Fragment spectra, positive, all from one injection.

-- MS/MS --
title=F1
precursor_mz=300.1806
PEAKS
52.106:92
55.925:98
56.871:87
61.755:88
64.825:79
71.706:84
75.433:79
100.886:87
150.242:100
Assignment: Tentative composition C15H26NO5+. A better scan would help confirm this. Some main peaks are unassigned, so the spectrum may be mixed. Retention 2.8 min. Collision energy 30.

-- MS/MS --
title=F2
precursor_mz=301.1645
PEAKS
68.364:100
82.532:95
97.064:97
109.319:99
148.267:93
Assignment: Tentative composition C15H25O6+. This ion alone may not settle the call. Some main peaks are unassigned, so the spectrum may be mixed. Retention 2.8 min. Collision energy 30.

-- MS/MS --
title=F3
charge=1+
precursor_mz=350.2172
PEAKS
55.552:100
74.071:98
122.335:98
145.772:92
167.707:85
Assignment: Tentative composition C16H32NO7+. A better scan would help confirm this. Some main peaks are unassigned, so the spectrum may be mixed. Retention 2.9 min. Collision energy 30.

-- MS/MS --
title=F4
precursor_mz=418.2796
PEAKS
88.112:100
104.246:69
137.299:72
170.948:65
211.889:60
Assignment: Tentative composition C21H40NO7+. A better scan would help confirm this. Some main peaks are unassigned, so the spectrum may be mixed. The spectrum may be mixed. Retention 2.9 min. Collision energy 30.

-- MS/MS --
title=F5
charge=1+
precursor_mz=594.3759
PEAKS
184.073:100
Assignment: A weak lead: PC 21:1;O, C29H56NO9P, [M+H]+. (p = 0.54). Retention 2.9 min. Collision energy 30.
Peak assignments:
  184.073 C5H15NO4P+

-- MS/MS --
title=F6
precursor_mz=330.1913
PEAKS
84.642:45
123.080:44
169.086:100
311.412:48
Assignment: Tentative composition C16H28NO6+. (p = 0.83) The spectrum may be mixed. Retention 2.8 min. Collision energy 30.
Peak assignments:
  169.086 C9H13O3+
  123.080 C8H11O+

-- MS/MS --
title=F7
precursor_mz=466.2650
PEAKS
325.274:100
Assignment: Ranked ion formulas (unconfirmed): C21H40NO10+ (89% of fragment height). The first would be C21H36O10 as [M+NH4]+. The spectrum may be mixed. Retention 2.8 min. Collision energy 30.

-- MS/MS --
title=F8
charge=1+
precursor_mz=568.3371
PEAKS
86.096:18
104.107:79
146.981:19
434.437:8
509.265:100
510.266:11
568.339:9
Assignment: The ion is C28H52NNaO7P+. (p = 0.98). Retention 2.8 min. Collision energy 30.
Peak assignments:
  568.339 precursor
  146.981 C2H5NaO4P+
  104.107 C5H14NO+
  86.096 C5H12N+

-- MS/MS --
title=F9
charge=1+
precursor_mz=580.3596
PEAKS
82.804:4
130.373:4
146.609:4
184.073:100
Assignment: Likely formula C28H54NO9P ([M+H]+, ion C28H55NO9P+). Class: Glycerophospholipids. A better scan would help confirm this. (p = 0.87). Retention 2.8 min. Collision energy 30.
Peak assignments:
  184.073 C5H15NO4P+

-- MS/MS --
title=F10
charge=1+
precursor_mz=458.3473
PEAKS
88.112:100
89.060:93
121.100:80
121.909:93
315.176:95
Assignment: Tentative composition C25H48NO6+. A better scan would help confirm this. Some main peaks are unassigned, so the spectrum may be mixed. The spectrum may be mixed. Retention 2.9 min. Collision energy 30.

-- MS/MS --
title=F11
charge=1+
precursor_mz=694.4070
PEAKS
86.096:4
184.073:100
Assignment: Ranked ion formulas (unconfirmed): C37H61NO9P+ (80% of fragment height). The first would be C37H60NO9P as [M+H]+. Assuming C37H61NO9P+: fragments: 184.073 C5H15NO4P+, 86.096 C5H12N+. Retention 2.8 min. Collision energy 30.

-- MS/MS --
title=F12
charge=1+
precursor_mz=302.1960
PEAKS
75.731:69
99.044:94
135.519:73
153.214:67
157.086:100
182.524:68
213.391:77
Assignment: Tentative composition C15H28NO5+. Some main peaks are unassigned, so the spectrum may be mixed. Retention 2.9 min. Collision energy 30.

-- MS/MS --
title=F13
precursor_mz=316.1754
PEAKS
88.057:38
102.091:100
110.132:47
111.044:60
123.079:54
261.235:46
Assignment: Tentative composition C15H26NO6+. A better scan would help confirm this. (p = 0.89) The spectrum may be mixed. Retention 2.8 min. Collision energy 30.
Peak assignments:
  123.079 C8H11O+
  111.044 C6H7O2+
  102.091 C5H12NO+

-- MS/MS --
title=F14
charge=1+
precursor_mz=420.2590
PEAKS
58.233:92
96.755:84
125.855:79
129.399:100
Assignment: Tentative composition C20H38NO8+. A better scan would help confirm this. Some main peaks are unassigned, so the spectrum may be mixed. Retention 2.9 min. Collision energy 30.

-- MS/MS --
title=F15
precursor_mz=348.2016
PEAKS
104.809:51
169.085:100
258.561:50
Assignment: Tentative composition C16H30NO7+. This ion alone may not settle the call. Some main peaks are unassigned, so the spectrum may be mixed. Retention 2.8 min. Collision energy 30.

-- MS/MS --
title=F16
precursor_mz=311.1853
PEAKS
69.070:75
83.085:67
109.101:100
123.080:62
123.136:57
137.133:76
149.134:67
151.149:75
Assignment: Tentative composition C17H27O5+. A better scan would help confirm this. (p = 0.77) The spectrum may be mixed. Retention 2.8 min. Collision energy 30.
Peak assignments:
  151.149 C11H19+
  123.080 C8H11O+
  109.101 C8H13+
  83.085 C6H11+
  69.070 C5H9+

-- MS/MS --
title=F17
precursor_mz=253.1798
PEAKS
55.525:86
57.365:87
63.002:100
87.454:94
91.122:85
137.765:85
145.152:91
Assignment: Tentative composition C15H25O3+. A better scan would help confirm this. Some main peaks are unassigned, so the spectrum may be mixed. The spectrum may be mixed. Retention 2.8 min. Collision energy 30.

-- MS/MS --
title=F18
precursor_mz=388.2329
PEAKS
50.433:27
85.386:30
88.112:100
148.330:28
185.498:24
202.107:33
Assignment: Tentative composition C19H34NO7+. This ion alone may not settle the call. (p = 0.82) The spectrum may be mixed. Retention 2.8 min. Collision energy 30.
Peak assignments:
  202.107 C9H16NO4+
  88.112 C5H14N+

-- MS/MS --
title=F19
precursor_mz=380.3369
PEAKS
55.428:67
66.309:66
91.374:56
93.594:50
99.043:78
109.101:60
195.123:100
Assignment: Tentative composition C20H46NO5+. Some main peaks are unassigned, so the spectrum may be mixed. The spectrum may be mixed. Retention 2.8 min. Collision energy 30.

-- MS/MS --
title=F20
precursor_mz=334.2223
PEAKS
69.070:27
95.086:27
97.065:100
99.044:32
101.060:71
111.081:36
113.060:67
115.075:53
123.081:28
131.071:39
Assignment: Likely formula C16H28O6 ([M+NH4]+, ion C16H32NO6+). (p = 0.74) The spectrum may be mixed. Retention 2.8 min. Collision energy 30.
Peak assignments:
  131.071 C6H11O3+
  123.081 C8H11O+
  115.075 C6H11O2+
  113.060 C6H9O2+
  111.081 C7H11O+
  101.060 C5H9O2+
  99.044 C5H7O2+
  97.065 C6H9O+
  95.086 C7H11+
  69.070 C5H9+

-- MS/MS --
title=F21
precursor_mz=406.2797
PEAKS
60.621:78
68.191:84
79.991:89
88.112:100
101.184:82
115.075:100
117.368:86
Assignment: Tentative composition C20H40NO7+. A better scan would help confirm this. Some main peaks are unassigned, so the spectrum may be mixed. The spectrum may be mixed. Retention 2.8 min. Collision energy 30.

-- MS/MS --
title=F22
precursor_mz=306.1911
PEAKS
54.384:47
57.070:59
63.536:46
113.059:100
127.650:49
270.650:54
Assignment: Tentative composition C14H28NO6+. A better scan would help confirm this. The spectrum may be mixed. Retention 2.8 min. Collision energy 30.

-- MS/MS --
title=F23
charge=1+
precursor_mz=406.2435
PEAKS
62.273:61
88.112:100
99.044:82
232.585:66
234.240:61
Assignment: Tentative composition C19H36NO8+. A better scan would help confirm this. Retention 2.8 min. Collision energy 30.

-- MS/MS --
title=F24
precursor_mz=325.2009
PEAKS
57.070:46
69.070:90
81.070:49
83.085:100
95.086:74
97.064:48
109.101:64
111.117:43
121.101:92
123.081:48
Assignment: Tentative composition C18H29O5+. (p = 0.68) The spectrum may be mixed. Retention 2.8 min. Collision energy 30.
Candidates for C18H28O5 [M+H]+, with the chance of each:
  7% 3-(2,5-dioxo-4-undecylfuran-3-yl)propanoic acid, CCCCCCCCCCCC1=C(CCC(=O)O)C(=O)OC1=O
  3% 5-[(E)-dodec-10-enoyl]-2,2-dimethyl-1,3-dioxane-4,6-dione, CC=CCCCCCCCCC(=O)C1C(=O)OC(C)(C)OC1=O
  90% something else
Peak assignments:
  123.081 C8H11O+
  121.101 C9H13+
  111.117 C8H15+
  109.101 C8H13+
  97.064 C6H9O+
  95.086 C7H11+
  83.085 C6H11+
  81.070 C6H9+
  69.070 C5H9+
  57.070 C4H9+

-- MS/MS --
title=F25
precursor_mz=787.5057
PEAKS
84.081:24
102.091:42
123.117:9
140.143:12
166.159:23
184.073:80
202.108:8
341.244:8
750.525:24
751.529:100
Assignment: Mass differences fit HCl to 751.529. Low-mass fragments fit 166.159 C11H20N+, 140.143 C9H18N+, 123.117 C9H15+, 102.091 C5H12NO+, 84.081 C5H10N+. Often a marker: 84.081 (lysine or pipecolate immonium); isomers are possible. Retention 2.9 min. Collision energy 30.

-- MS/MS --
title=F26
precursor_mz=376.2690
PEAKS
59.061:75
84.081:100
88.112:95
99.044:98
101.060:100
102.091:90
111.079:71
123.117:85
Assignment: Tentative composition C19H38NO6+. A better scan would help confirm this. (p = 0.79) The spectrum may be mixed. Retention 2.8 min. Collision energy 30.
Peak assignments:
  123.117 C9H15+
  111.079 C7H11O+
  102.091 C5H12NO+
  101.060 C5H9O2+
  99.044 C5H7O2+
  88.112 C5H14N+
  84.081 C5H10N+

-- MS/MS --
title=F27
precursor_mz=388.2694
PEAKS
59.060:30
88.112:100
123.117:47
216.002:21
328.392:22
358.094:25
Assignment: Tentative composition C20H38NO6+. A better scan would help confirm this. (p = 0.89) The spectrum may be mixed. Retention 2.8 min. Collision energy 30.
Peak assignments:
  123.117 C9H15+
  88.112 C5H14N+

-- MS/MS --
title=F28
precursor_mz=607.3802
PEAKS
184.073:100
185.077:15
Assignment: Tentative composition C30H57NO9P+. What was isolated is the M+1 isotope of that ion. (p = 0.70). Retention 2.8 min. Collision energy 30.

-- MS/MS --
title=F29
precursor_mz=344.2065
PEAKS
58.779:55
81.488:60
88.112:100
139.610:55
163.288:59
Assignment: Tentative composition C17H30NO6+. This ion alone may not settle the call. Some main peaks are unassigned, so the spectrum may be mixed. The spectrum may be mixed. Retention 2.9 min. Collision energy 30.

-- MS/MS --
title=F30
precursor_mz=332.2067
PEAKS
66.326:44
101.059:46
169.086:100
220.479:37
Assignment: Tentative composition C16H30NO6+. A better scan would help confirm this. (p = 0.89) The spectrum may be mixed. Retention 2.8 min. Collision energy 30.
Peak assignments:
  169.086 C9H13O3+
  101.059 C5H9O2+

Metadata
Organism: Caenorhabditis elegans
MS platform: Thermo Orbitrap ID-X Tribrid
Genotype: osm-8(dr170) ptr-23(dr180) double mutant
Time: day 1 adult
Method: positive mode lipidomics, C18
Medium: NGM plates with OP50, 51 mM NaCl
Material: whole worms (day 1 adults)
Sample: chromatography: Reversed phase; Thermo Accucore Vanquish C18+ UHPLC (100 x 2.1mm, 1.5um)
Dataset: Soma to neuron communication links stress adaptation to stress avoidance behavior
